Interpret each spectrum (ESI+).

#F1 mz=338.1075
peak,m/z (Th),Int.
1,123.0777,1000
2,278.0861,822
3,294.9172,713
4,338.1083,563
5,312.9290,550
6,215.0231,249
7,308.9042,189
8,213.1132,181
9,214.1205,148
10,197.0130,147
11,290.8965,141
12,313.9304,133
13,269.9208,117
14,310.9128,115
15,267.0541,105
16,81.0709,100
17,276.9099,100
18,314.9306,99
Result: Mass differences fit C2H4O2 to 278.0861. Small ions: 81.0709 C6H9+. Elutes at 3.7 min.

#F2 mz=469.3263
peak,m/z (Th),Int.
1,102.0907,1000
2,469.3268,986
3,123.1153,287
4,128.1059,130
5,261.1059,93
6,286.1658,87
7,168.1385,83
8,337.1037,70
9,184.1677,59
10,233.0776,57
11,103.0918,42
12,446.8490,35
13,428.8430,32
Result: Best ion formula, uncertain: C25H45N2O6+. Elutes at 3.7 min.
Fragment ions: 102.0907: C5H12NO+; 123.1153: C9H15+; 128.1059: C7H14NO+; 168.1385: C10H18NO+; 233.0776: C8H13N2O6+; 261.1059: C10H17N2O6+; 286.1658: C14H24NO5+; 469.3268: C25H45N2O6+ (precursor)

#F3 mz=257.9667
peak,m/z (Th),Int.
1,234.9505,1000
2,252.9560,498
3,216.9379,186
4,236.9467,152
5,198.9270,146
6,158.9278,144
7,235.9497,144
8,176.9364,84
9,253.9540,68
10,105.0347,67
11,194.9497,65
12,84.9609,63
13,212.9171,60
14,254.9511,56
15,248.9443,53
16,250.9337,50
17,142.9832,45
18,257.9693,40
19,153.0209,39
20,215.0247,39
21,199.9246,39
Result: Likely inorganic or metal-containing ion. Elutes at 3.8 min.

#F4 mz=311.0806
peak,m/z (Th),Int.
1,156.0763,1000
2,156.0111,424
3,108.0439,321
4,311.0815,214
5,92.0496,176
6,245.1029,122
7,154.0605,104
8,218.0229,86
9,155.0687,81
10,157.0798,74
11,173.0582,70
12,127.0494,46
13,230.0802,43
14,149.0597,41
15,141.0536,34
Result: Likely Sulfadimethoxine, COc1cc(NS(=O)(=O)c2ccc(N)cc2)nc(OC)n1 (C12H14N4O4S, [M+H]+). Class: Benzene and substituted derivatives. Elutes at 3.8 min.
Ranked candidates for C12H14N4O4S [M+H]+: Sulfadimethoxine, COc1cc(NS(=O)(=O)c2ccc(N)cc2)nc(OC)n1 79%; sulphamoprine, COc1cc(OC)nc(NS(=O)(=O)c2ccc(N)cc2)n1 9%; Sulfadoxine, COc1ncnc(NS(=O)(=O)c2ccc(N)cc2)c1OC 5%; something else 7%
Fragment ions: 92.0496: C6H6N+ (*c1ccc(N)cc1); 108.0439: C6H6NO+; 127.0494: C5H7N2O2+; 149.0597: C9H9O2+; 154.0605: C6H8N3O2+ (*Nc1cc(OC)nc(OC)n1); 156.0111: C6H6NO2S+ (*S(=O)(=O)c1ccc(N)cc1); 156.0763: C6H10N3O2+ (*Nc1cc(OC)nc(OC)n1); 218.0229: C6H8N3O4S+ (*S(=O)(=O)Nc1cc(OC)nc(OC)n1); 245.1029: C12H13N4O2+ (H2O2S lost); 311.0815: C12H15N4O4S+ (precursor)

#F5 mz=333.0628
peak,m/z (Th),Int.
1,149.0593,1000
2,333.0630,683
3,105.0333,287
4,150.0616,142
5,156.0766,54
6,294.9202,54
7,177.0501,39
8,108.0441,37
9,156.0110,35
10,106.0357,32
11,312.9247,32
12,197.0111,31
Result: Likely inorganic or metal-containing ion. This scan alone may not settle the call. Elutes at 3.9 min.

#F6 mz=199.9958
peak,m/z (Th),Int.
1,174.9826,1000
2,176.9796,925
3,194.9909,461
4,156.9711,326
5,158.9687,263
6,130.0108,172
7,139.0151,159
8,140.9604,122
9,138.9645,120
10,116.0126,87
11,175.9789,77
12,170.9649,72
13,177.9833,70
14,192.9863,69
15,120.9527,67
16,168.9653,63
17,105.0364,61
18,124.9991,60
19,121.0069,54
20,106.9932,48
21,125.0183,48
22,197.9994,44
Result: Likely inorganic or metal-containing ion. Elutes at 4.0 min.

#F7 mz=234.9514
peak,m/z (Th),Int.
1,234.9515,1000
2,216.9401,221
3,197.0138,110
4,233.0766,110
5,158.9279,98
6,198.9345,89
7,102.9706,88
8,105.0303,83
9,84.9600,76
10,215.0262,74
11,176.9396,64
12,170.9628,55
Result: Probably not a sample metabolite as such: iron adduct ion, FeC9H7O2S+. Elutes at 4.0 min.

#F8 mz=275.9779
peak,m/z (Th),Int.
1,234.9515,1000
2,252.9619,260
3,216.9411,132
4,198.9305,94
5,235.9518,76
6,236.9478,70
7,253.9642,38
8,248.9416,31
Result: Likely inorganic or metal-containing ion. Elutes at 4.0 min.

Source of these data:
Acquired on: impact
Sample: run type: blank; method: C18 reverse phase, positive ESI, Bruker Maxis Impact
Study: SEED Grants - - Fecal
Repository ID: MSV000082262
